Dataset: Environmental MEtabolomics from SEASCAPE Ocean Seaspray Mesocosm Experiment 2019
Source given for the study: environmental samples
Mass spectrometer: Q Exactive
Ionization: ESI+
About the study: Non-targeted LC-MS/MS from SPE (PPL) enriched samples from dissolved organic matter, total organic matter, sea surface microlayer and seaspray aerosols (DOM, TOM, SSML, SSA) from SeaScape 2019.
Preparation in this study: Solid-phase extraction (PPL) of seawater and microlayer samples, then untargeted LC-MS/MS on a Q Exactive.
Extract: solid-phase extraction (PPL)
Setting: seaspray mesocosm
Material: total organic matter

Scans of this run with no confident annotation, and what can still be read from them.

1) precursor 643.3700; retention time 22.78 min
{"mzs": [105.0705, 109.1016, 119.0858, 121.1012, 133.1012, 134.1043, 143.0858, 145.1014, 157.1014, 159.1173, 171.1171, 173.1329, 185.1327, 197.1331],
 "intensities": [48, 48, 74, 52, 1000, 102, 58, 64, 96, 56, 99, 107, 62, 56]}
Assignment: By mass alone: 173.1329 C13H17+, 171.1171 C13H15+, 159.1173 C12H15+, 157.1014 C12H13+, 145.1014 C11H13+, 143.0858 C11H11+, 133.1012 C10H13+, 121.1012 C9H13+, 119.0858 C9H11+. Formula: undetermined. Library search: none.

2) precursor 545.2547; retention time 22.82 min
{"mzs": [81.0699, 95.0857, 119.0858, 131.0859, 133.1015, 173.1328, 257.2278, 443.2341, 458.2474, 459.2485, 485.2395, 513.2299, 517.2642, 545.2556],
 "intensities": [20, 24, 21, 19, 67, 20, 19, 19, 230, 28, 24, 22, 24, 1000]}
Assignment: By mass alone: 173.1328 C13H17+, 133.1015 C10H13+, 131.0859 C10H11+, 119.0858 C9H11+, 95.0857 C7H11+, 81.0699 C6H9+. Ranked ion formulas (unconfirmed): C34H33N4O3+ 0.09. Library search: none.

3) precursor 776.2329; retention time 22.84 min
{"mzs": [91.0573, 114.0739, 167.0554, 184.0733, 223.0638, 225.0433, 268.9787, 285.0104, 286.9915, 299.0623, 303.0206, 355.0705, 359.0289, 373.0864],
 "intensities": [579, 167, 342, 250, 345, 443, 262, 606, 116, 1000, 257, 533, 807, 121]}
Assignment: Reads as siloxane background ion. Confidence 0.95.
